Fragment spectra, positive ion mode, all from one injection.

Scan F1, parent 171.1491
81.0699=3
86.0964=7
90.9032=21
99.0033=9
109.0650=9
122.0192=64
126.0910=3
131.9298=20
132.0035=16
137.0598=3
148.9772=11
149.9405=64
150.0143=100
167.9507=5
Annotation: Composition C9H19N2O+; not identified further. A better scan would help confirm this. Some main peaks are unassigned, so the spectrum may be mixed. RT 5.3 min.

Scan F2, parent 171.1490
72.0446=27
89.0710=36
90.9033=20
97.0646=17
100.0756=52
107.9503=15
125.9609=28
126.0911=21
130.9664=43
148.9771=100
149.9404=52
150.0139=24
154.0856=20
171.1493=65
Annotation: Tentative composition C9H19N2O+. A better scan would help confirm this. Some main peaks are unassigned, so the spectrum may be mixed. RT 1.6 min.

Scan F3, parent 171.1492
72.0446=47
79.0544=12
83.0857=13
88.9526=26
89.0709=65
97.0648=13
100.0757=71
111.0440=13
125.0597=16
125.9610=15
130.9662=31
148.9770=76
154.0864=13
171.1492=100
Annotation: Tentative composition C9H19N2O+. Confidence 0.60. RT 3.1 min.
Peak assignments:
- 72.0446 C3H6NO+ loss of C6H13N
- 79.0544 C6H7+ loss of C3H12N2O
- 83.0857 C6H11+ loss of C3H8N2O
- 89.0709 C3H9N2O+ loss of C6H10
- 97.0648 C6H9O+ loss of C3H10N2
- 100.0757 C5H10NO+ loss of C4H9N
- 171.1492 precursor

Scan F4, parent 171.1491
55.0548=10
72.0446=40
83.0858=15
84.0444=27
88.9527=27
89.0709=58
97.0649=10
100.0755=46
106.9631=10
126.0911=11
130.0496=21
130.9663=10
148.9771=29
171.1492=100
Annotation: Tentatively 3-Cyclohexyl-1,1-dimethylurea, CN(C)C(=O)NC1CCCCC1 or a related isomer (C9H18N2O, [M+H]+). Confidence 0.55. RT 5.6 min.
Peak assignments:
- 55.0548 C4H7+
- 72.0446 C3H6NO+ loss of C6H13N
- 83.0858 C6H11+ loss of C3H8N2O
- 84.0444 C4H6NO+ loss of C5H13N
- 89.0709 C3H9N2O+ loss of C6H10
- 97.0649 C6H9O+ loss of C3H10N2
- 100.0755 C5H10NO+ loss of C4H9N
- 126.0911 C7H12NO+ loss of C2H7N
- 171.1492 precursor
Possible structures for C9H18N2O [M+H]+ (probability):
- 3-Cyclohexyl-1,1-dimethylurea, CN(C)C(=O)NC1CCCCC1 (43%)
- something else (57%)

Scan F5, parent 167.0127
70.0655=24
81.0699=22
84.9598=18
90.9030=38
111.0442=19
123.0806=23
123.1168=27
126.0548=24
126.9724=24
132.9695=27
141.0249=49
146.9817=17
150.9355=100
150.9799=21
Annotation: Likely inorganic or metal-containing ion. Confidence 0.80. RT 12.5 min.

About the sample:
Instrument: Q Exactive
Method: C18 RP-UHPLC, positive mode, Q Exactive
Run type: blank
Project: IIN - Seed Urine Data
Repository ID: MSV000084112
